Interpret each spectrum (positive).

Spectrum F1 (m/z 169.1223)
strong (>30%): 123.117 [C9H15+ (loss of CH2O2)] 81.071 [C6H9+ (loss of C4H8O2)]
medium (5-30%): 169.122 [C10H17O2+ precursor] 151.112 [C10H15O+ (loss of H2O)] 141.054 109.102 [C8H13+ (loss of C2H4O2)] 95.086 [C7H11+ (loss of C3H6O2)] 69.071 [C5H9+] 67.055 [C5H7+] 57.071 [C4H9+]
weak (<5%): 126.031 124.121 123.045 109.065 [C7H9O+ (loss of C3H8O)] 109.029 95.050 79.055
Which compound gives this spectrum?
Likely formula C10H16O2 ([M+H]+, ion C10H17O2+). Collision energy 27.5.
Possible structures for C10H16O2 [M+H]+ (probability): Chrysanthemic acid, CC(C)=CC1C(C(=O)O)C1(C)C, p=0.10 | CC1COC(=O)C2C(C)CCC12, p=0.07 | none of these, p=0.83

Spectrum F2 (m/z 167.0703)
strong (>30%): 167.070 [C9H11O3+ precursor] 121.101
medium (5-30%): 152.047 [C8H8O3+•] 151.039 [C8H7O3+ (loss of CH4)] 149.096 139.112 124.052 [C7H8O2+•] 123.117 123.044 [C7H7O2+ (loss of C2H4O)] 107.086 107.050 [C7H7O+ (loss of C2H4O2)] 106.042 [C7H6O+•] 105.070 [C8H9+ (loss of CH2O3)] 95.086 [C7H11+ (loss of C2O3)] 95.050 [C6H7O+ (loss of C3H4O2)] 93.070 [C7H9+ (loss of C2H2O3)] 91.055 [C7H7+ (loss of C2H4O3)] 81.071 [C6H9+ (loss of C3H2O3)] 79.055 [C6H7+ (loss of C3H4O3)] 78.047 [C6H6+•] 67.055 [C5H7+]
weak (<5%): 125.060 [C7H9O2+ (loss of C2H2O)] 122.036 121.065 [C8H9O+ (loss of CH2O2)] 111.044 [C6H7O2+ (loss of C3H4O)] 83.050 [C5H7O+ (loss of C4H4O2)] 55.055 [C4H7+] 53.039 [C4H5+]
Which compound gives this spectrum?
Likely formula C9H10O3 ([M+H]+, ion C9H11O3+). Collision energy 27.5.
Possible structures (probability): 3,4-Dimethoxybenzaldehyde, COc1ccc(C=O)cc1OC as [M+H]+, p=0.08 | COc1cc(CO)cc(OC)c1O as [M+H-H2O]+, p=0.05 | none of these, p=0.87

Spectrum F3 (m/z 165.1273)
strong (>30%): 165.127 [C11H17O+ precursor]
medium (5-30%): 147.117 [C11H15+ (loss of H2O)] 147.044 137.096 [C9H13O+ (loss of C2H4)] 137.060 123.117 [C9H15+ (loss of C2H2O)] 123.081 [C8H11O+ (loss of C3H6)] 121.101 [C9H13+ (loss of C2H4O)] 119.086 [C9H11+ (loss of C2H6O)] 119.049 109.102 [C8H13+ (loss of C3H4O)] 109.065 [C7H9O+ (loss of C4H8)] 107.086 [C8H11+ (loss of C3H6O)] 105.070 [C8H9+ (loss of C3H8O)] 95.086 [C7H11+ (loss of C4H6O)] 95.050 [C6H7O+ (loss of C5H10)] 93.070 [C7H9+ (loss of C4H8O)] 91.055 [C7H7+ (loss of C4H10O)] 81.071 [C6H9+ (loss of C5H8O)] 81.034 [C5H5O+ (loss of C6H12)] 79.055 [C6H7+ (loss of C5H10O)] 69.071 [C5H9+ (loss of C6H8O)] 69.034 [C4H5O+ (loss of C7H12)] 67.055 [C5H7+ (loss of C6H10O)] 53.039 [C4H5+]
weak (<5%): 133.028 57.071 [C4H9+] 55.055 [C4H7+]
What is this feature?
Likely formula C11H16O ([M+H]+, ion C11H17O+). Collision energy 27.5.

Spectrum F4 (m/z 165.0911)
strong (>30%): 147.044 137.060 [C8H9O2+ (loss of C2H4)] 133.065 [C9H9O+ (loss of CH4O)] 105.070 [C8H9+ (loss of C2H4O2)]
medium (5-30%): 165.091 [C10H13O2+ precursor] 122.037 119.086 [C9H11+ (loss of CH2O2)] 119.049 [C8H7O+ (loss of C2H6O)] 109.065 [C7H9O+ (loss of C3H4O)] 103.055 [C8H7+ (loss of C2H6O2)] 95.050 [C6H7O+ (loss of C4H6O)] 91.055 [C7H7+ (loss of C3H6O2)] 79.055 [C6H7+ (loss of C4H6O2)] 55.019 [C3H3O+]
weak (<5%): 147.080 142.035 137.096 [C9H13O+ (loss of CO)] 124.052 123.081 119.019 109.102 95.086 93.070 81.071 [C6H9+ (loss of C4H4O2)] 67.055 [C5H7+ (loss of C5H6O2)]
Annotation?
Likely formula C10H12O2 ([M+H]+, ion C10H13O2+). Collision energy 27.5.
Possible structures (probability): Isoeugenol, CC=Cc1ccc(O)c(OC)c1 as [M+H]+, p=0.14 | 2-methoxy-5-[(E)-prop-1-enyl]phenol, CC=Cc1ccc(OC)c(O)c1 as [M+H]+, p=0.04 | 4-(1-hydroxypropyl)-2-methoxyphenol, CCC(O)c1ccc(O)c(OC)c1 as [M+H-H2O]+, p=0.03 | none of these, p=0.79

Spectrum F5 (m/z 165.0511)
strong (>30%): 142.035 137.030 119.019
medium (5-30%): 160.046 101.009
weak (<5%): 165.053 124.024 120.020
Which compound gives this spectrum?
Probably not a sample metabolite as such: magnesium adduct ion, MgC6H9N2O2+. Collision energy 27.5.

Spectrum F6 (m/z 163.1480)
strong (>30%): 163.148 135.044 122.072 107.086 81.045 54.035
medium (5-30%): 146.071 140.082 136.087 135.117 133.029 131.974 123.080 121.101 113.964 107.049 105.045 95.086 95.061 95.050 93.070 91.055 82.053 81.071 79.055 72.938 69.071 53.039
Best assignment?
Ion formula probably C12H19+. The call may need more than this one scan. Much of the strong signal is not assigned to this ion. Collision energy 27.5.

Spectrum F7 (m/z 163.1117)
strong (>30%): 163.111 [C11H15O+ precursor] 145.101 [C11H13+ (loss of H2O)] 135.117 [C10H15+ (loss of CO)] 135.044 131.049 121.101 [C9H13+ (loss of C2H2O)] 117.034 107.086 [C8H11+ (loss of C3H4O)] 107.049 [C7H7O+ (loss of C4H8)] 105.070 [C8H9+ (loss of C3H6O)] 103.055 [C8H7+ (loss of C3H8O)] 93.070 [C7H9+ (loss of C4H6O)] 91.055 [C7H7+ (loss of C4H8O)] 89.039 [C7H5+ (loss of C4H10O)] 81.071 [C6H9+ (loss of C5H6O)] 79.055 [C6H7+ (loss of C5H8O)]
medium (5-30%): 145.065 145.028 135.080 [C9H11O+ (loss of C2H4)] 133.028 130.078 [C10H10+•] 119.086 [C9H11+ (loss of C2H4O)] 117.070 [C9H9+ (loss of C2H6O)] 109.065 [C7H9O+ (loss of C4H6)] 95.050 [C6H7O+ (loss of C5H8)] 69.034 [C4H5O+ (loss of C7H10)] 55.019 [C3H3O+] 53.039 [C4H5+]
Which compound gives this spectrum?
Ion formula C11H15O+; adduct and structure open. Collision energy 27.5.

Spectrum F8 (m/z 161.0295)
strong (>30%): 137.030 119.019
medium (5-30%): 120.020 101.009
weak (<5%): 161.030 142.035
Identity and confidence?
Probably not a sample metabolite as such: magnesium adduct ion, MgC4H9O5+. Collision energy 27.5.

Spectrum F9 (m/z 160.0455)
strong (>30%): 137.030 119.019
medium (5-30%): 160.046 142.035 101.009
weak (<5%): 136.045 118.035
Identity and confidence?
Probably not a sample metabolite as such: magnesium adduct ion, MgC4H10NO4+. Collision energy 27.5.

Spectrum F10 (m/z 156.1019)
strong (>30%): 156.102 [C8H14NO2+ precursor] 150.969 138.091 [C8H12NO+ (loss of H2O)] 132.958 126.092 [C7H12NO+ (loss of CH2O)] 110.060 [C6H8NO+ (loss of C2H6O)] 72.938 70.959
medium (5-30%): 129.995 125.084 111.985 111.081 [C7H11O+ (loss of CH3NO)] 110.097 [C7H12N+ (loss of CH2O2)] 109.065 [C7H9O+ (loss of CH5NO)] 100.076 [C5H10NO+ (loss of C3H4O)] 97.065 [C6H9O+ (loss of C2H5NO)] 97.053 96.081 [C6H10N+ (loss of C2H4O2)] 96.045 [C5H6NO+ (loss of C3H8O)] 95.086 [C7H11+ (loss of CH3NO2)] 93.070 [C7H9+ (loss of CH5NO2)] 90.948 88.969 82.066 [C5H8N+ (loss of C3H6O2)] 81.071 [C6H9+ (loss of C2H5NO2)] 69.071 [C5H9+ (loss of C3H5NO2)] 57.034 [C3H5O+ (loss of C5H9NO)] 55.055 [C4H7+]
Annotation?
Likely formula C8H13NO2 ([M+H]+, ion C8H14NO2+). Collision energy 27.5.

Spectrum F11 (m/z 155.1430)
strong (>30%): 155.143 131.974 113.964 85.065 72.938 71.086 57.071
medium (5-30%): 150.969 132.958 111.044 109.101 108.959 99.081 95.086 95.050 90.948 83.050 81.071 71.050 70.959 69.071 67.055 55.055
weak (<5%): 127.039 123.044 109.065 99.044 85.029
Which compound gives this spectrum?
Likely formula C10H18O ([M+H]+, ion C10H19O+). Collision energy 27.5.

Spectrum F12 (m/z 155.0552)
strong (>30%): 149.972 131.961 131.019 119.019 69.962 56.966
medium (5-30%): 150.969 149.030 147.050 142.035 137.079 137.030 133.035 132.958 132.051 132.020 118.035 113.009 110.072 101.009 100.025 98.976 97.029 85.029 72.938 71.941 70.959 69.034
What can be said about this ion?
No confident match or formula. Collision energy 27.5.

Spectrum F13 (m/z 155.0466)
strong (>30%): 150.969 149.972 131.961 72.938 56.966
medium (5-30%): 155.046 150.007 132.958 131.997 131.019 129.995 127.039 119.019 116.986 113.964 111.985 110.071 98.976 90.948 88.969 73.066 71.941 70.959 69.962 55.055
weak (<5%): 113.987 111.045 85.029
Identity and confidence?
Fragments with one fitting formula: 127.039 C6H7O3+. Collision energy 27.5.

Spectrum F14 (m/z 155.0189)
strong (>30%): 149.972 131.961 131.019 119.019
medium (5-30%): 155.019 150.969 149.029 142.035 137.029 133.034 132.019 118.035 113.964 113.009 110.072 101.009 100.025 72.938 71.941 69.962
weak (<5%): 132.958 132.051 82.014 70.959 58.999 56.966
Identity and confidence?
Probably not a sample metabolite as such: magnesium adduct ion, MgC5H7O4+. Collision energy 27.5.

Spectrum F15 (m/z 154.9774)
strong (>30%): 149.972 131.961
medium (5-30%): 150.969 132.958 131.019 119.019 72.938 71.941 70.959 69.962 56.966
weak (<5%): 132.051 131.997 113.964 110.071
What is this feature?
Likely inorganic or metal-containing ion. Collision energy 27.5.

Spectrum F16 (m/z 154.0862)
strong (>30%): 154.086 [C8H12NO2+ precursor]
medium (5-30%): 131.974 113.964 109.065 [C7H9O+ (loss of CH3NO)] 95.050 [C6H7O+ (loss of C2H5NO)] 81.071 [C6H9+ (loss of C2H3NO2)] 72.938 57.071 [C4H9+ (loss of C4H3NO2)] 55.055 [C4H7+ (loss of C4H5NO2)]
weak (<5%): 140.047 139.063 [C7H9NO2+•] 126.091 [C7H12NO+ (loss of CO)] 123.044 [C7H7O2+ (loss of CH5N)] 111.068 111.044 [C6H7O2+ (loss of C2H5N)] 110.060 [C6H8NO+ (loss of C2H4O)] 109.102 108.081 [C7H10N+ (loss of CH2O2)] 98.097 [C6H12N+ (loss of C2O2)] 98.061 [C5H8NO+ (loss of C3H4O)] 97.053 95.086 [C7H11+ (loss of CHNO2)] 90.948 85.065 [C5H9O+ (loss of C3H3NO)] 83.050 [C5H7O+ (loss of C3H5NO)] 79.055 [C6H7+ (loss of C2H5NO2)] 71.941 67.055 [C5H7+ (loss of C3H5NO2)]
Annotation?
Ion formula C8H12NO2+; adduct and structure open. Collision energy 27.5.

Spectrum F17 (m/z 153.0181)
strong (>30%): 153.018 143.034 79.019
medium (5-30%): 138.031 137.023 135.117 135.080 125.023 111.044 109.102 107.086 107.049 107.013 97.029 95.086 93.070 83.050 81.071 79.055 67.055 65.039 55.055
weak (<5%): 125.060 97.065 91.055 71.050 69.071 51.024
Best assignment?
Ion formula probably C7H5O4+. The call may need more than this one scan. Collision energy 27.5.

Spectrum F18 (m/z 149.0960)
strong (>30%): 149.096 [C10H13O+ precursor] 121.101 [C9H13+ (loss of CO)] 121.065 [C8H9O+ (loss of C2H4)] 121.029 105.070 [C8H9+ (loss of C2H4O)] 93.070 [C7H9+ (loss of C3H4O)] 91.055 [C7H7+ (loss of C3H6O)] 79.055 [C6H7+ (loss of C4H6O)] 65.039 [C5H5+ (loss of C5H8O)]
medium (5-30%): 131.086 [C10H11+ (loss of H2O)] 131.049 129.070 123.081 [C8H11O+ (loss of C2H2)] 121.040 119.086 [C9H11+ (loss of CH2O)] 116.062 [C9H8+•] 115.054 [C9H7+ (loss of CH6O)] 111.045 109.065 [C7H9O+ (loss of C3H4)] 107.086 [C8H11+ (loss of C2H2O)] 107.049 [C7H7O+ (loss of C3H6)] 103.055 [C8H7+ (loss of C2H6O)] 95.050 [C6H7O+ (loss of C4H6)] 93.034 [C6H5O+ (loss of C4H8)] 81.071 [C6H9+ (loss of C4H4O)] 69.034 [C4H5O+ (loss of C6H8)] 55.019 [C3H3O+ (loss of C7H10)] 53.039 [C4H5+ (loss of C6H8O)]
Annotation?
Ion formula C10H13O+; adduct and structure open. Collision energy 27.5.

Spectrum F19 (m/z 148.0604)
strong (>30%): 84.045 [C4H6NO+ (loss of CH2O2 + H2O)]
medium (5-30%): 130.050 [C5H8NO3+ (loss of H2O)] 121.040 121.029 102.055 [C4H8NO2+ (loss of CH2O2)] 85.065 65.039 56.050 [C3H6N+ (loss of C2H4O4)]
weak (<5%): 111.044 93.034 85.029 56.966
What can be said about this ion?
Likely glutamic acid, NC(CCC(=O)O)C(=O)O (C5H9NO4, [M+H]+). Class: Carboxylic acids and derivatives. Collision energy 27.5.
Possible structures for C5H9NO4 [M+H]+ (probability): glutamic acid, NC(CCC(=O)O)C(=O)O, p=0.86 | none of these, p=0.14

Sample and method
Organism listed for the study: Carya illinoinensis
MS platform: Q Exactive
Study: Reference metabolome of Carya illinoinensis, several tissues, redundant spectra removed
